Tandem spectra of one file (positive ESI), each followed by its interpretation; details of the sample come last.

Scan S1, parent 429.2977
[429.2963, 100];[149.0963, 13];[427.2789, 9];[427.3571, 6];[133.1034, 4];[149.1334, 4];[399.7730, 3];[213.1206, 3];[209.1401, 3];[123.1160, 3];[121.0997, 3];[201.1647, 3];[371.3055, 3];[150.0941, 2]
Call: Ion formula probably C27H41O4+. This scan alone may not settle the call. RT 7.0 min.

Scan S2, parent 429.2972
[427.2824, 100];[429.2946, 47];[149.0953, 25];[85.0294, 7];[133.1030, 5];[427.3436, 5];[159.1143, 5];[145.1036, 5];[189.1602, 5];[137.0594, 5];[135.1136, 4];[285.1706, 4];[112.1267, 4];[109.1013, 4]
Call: Ion formula probably C25H42NaO4+. RT 7.0 min.

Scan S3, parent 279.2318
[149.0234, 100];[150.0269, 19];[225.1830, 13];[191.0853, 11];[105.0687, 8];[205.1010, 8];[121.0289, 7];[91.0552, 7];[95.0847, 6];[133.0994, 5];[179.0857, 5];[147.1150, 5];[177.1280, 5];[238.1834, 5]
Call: Ion formula probably C18H31O2+. Much of the strong signal is not assigned to this ion. RT 7.1 min.

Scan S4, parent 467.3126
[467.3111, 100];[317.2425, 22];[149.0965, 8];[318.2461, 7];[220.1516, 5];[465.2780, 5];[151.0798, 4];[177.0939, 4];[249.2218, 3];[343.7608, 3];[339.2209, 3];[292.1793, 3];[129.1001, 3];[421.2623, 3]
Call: Fragments with one fitting formula: 149.0965 C10H13O+. RT 7.2 min.

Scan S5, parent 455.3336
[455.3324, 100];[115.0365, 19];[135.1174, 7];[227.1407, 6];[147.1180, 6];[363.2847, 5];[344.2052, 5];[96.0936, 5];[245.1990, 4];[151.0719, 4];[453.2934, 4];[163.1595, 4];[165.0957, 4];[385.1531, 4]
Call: Ion formula probably C24H48NaO6+. RT 7.3 min.

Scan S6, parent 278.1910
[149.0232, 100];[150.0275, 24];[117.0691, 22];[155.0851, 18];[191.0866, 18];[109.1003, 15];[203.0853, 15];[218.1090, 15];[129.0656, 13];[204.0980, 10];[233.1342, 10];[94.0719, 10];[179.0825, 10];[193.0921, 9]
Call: Ion formula probably C20H24N+. Much of the strong signal is not assigned to this ion. RT 7.4 min.

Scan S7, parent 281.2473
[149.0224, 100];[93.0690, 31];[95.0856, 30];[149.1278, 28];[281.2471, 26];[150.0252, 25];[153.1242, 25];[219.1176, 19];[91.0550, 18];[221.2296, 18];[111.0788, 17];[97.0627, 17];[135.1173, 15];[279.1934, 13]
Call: Ion formula probably C18H33O2+. Much of the strong signal is not assigned to this ion. RT 7.4 min.

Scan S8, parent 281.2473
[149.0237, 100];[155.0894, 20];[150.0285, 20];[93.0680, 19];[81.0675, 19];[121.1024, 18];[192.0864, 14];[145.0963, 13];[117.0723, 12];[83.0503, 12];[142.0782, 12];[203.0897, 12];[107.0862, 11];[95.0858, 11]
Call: Ion formula probably C18H33O2+. Much of the strong signal is not assigned to this ion. RT 7.5 min.

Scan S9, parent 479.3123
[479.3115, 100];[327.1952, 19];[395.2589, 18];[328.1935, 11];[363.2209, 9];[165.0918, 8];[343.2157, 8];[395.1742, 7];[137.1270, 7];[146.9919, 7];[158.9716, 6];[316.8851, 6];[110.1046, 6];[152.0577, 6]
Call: Ion formula probably C29H44NaO4+. This scan alone may not settle the call. RT 7.6 min.

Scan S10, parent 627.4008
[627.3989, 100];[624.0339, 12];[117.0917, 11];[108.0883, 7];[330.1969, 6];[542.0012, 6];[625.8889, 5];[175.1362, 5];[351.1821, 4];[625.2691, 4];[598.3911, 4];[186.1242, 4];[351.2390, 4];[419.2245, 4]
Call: Fragments with one fitting formula: 117.0917 C6H13O2+. RT 7.7 min.

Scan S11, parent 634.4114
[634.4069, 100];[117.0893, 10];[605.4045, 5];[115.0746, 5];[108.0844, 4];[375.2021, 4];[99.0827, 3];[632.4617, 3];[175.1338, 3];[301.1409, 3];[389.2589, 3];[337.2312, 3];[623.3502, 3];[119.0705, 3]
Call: Fragments with one fitting formula: 119.0705 C5H11O3+. RT 7.9 min.

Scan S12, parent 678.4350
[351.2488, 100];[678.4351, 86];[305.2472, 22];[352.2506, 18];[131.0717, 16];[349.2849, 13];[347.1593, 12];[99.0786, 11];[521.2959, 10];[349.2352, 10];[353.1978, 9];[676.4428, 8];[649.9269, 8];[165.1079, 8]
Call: Unknown. RT 7.9 min.

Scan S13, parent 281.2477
[109.1015, 100] <C8H13+>;[95.0855, 96] <C7H11+>;[107.0850, 94] <C8H11+>;[149.0226, 77];[121.1003, 62] <C9H13+>;[119.0860, 52] <C9H11+>;[105.0683, 49];[91.0530, 40] <C7H7+>;[81.0692, 38] <C6H9+>;[93.0679, 35];[147.1166, 34] <C11H15+>;[133.1026, 31];[175.1492, 29];[221.2263, 27] <C16H29+ (loss of C2H4O2)>
Call: A weak lead: FA 18:2, C18H32O2, [M+H]+. RT 8.1 min.

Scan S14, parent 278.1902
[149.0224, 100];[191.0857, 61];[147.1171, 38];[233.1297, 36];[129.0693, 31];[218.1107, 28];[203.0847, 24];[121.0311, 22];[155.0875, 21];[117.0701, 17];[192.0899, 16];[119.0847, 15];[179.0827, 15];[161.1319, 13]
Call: Ion formula C20H24N+; adduct and structure open. Much of the strong signal is not assigned to this ion. RT 8.2 min.

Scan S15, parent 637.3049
[581.2418, 100] <C29H43O8P2+ (loss of C4H8)>;[393.0851, 40] <C15H23O8P2+>;[337.0234, 38];[637.3024, 38] <C33H51O8P2+ precursor>;[525.1788, 36] <C25H35O8P2+>;[582.2440, 33];[147.1158, 16] <C11H15+>;[526.1816, 12];[469.1166, 10] <C21H27O8P2+>;[583.2479, 9];[239.0457, 8];[394.0872, 8];[634.4252, 7];[634.9287, 6]
Call: Ion formula probably C33H51O8P2+. RT 8.3 min.

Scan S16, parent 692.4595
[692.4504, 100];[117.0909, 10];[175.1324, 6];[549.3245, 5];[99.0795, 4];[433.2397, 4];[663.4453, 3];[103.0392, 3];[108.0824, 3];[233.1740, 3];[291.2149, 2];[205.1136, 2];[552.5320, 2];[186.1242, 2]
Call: Fragments with one fitting formula: 103.0392 C4H7O3+. RT 8.3 min.

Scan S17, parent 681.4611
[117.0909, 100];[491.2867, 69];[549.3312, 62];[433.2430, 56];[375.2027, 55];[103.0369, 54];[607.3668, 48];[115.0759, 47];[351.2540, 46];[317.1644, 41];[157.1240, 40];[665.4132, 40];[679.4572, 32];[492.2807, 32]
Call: Fragments with one fitting formula: 115.0759 C6H11O2+. RT 8.4 min.

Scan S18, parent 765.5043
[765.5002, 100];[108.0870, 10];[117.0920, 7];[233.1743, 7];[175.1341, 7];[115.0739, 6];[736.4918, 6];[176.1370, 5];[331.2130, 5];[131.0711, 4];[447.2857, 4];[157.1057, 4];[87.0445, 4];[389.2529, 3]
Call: Fragments with one fitting formula: 117.0920 C6H13O2+, 87.0445 C4H7O2+. RT 8.5 min.

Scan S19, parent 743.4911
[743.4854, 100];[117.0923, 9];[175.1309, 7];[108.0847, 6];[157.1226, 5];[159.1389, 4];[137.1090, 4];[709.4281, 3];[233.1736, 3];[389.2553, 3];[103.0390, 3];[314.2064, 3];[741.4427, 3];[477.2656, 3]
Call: Fragments with one fitting formula: 159.1389 C9H19O2+, 157.1226 C9H17O2+, 103.0390 C4H7O3+. RT 8.5 min.

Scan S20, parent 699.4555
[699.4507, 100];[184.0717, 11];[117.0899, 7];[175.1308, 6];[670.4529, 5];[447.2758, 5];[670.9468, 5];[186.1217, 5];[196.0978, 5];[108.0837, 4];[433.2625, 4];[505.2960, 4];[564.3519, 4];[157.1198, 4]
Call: Unassigned. RT 8.6 min.

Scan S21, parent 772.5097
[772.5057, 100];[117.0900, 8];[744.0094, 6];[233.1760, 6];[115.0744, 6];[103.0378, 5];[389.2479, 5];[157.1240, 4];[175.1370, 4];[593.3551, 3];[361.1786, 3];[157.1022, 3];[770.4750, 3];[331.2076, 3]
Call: Fragments with one fitting formula: 157.1022 C12H13+, 103.0378 C4H7O3+. RT 8.7 min.

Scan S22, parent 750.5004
[750.4949, 100];[108.0843, 8];[117.0904, 8] <C6H13O2+>;[433.2454, 5] <C21H37O9+>;[748.1475, 5];[389.2515, 5] <C20H37O7+>;[375.2007, 4] <C18H31O8+>;[747.8011, 4];[115.0753, 4] <C6H11O2+>;[748.8099, 4];[99.0798, 4] <C6H11O+>;[748.4888, 3];[233.1779, 3] <C15H23NO+•>;[175.1321, 3] <C9H19O3+>
Call: Ion formula probably C38H72NO13+. This spectrum alone may not be enough to confirm it. RT 8.7 min.

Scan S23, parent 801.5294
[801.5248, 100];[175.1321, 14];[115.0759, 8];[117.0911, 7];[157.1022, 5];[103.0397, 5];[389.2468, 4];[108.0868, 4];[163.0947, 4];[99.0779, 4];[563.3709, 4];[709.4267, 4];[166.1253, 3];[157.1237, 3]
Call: Fragments with one fitting formula: 157.1022 C12H13+, 115.0759 C6H11O2+. RT 8.8 min.

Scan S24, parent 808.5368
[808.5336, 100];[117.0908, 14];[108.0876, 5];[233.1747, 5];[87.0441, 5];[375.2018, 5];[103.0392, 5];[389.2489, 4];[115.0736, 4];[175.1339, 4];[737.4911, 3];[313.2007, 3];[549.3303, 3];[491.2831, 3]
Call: Fragments with one fitting formula: 103.0392 C4H7O3+, 87.0441 C4H7O2+. RT 9.0 min.

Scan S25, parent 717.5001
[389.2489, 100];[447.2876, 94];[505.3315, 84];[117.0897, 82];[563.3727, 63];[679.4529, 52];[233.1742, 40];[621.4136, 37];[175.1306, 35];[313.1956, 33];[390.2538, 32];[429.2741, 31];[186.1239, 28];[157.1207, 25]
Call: No confident match or formula. RT 9.1 min.

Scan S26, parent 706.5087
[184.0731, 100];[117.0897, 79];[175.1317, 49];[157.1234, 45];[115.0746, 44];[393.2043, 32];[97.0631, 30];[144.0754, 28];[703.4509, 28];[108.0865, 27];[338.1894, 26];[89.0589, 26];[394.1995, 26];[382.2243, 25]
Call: Fragments with one fitting formula: 144.0754 C5H10N3O2+, 89.0589 C4H9O2+. Commonly read as 89.0589 (polyethylene glycol unit), though other structures fit. RT 9.1 min.

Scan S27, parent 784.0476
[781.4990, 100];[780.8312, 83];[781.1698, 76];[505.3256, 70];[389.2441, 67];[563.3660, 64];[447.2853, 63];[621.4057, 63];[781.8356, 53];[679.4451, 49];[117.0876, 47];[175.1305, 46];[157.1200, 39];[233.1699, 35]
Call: Unassigned. RT 9.5 min.

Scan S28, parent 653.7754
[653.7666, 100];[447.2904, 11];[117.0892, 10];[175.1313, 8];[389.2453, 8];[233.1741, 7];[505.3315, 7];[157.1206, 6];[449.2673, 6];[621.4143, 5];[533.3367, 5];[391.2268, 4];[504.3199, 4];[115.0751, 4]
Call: No confident match or formula. RT 9.9 min.

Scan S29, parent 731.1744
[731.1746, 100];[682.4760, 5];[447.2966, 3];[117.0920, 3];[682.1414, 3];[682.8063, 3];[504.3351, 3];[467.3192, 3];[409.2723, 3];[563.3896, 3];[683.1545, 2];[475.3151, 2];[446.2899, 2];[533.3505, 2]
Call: Ion formula probably C32H36NaO18+. This scan alone may not settle the call. RT 10.7 min.

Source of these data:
Source: Mus musculus
Instrument: maXis
Treatment stage: Treatment
Treatment: drinking water only (control)
Method: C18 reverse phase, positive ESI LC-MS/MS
Material: feces
Time: day of treatment: d3
Keywords: Metabolomics
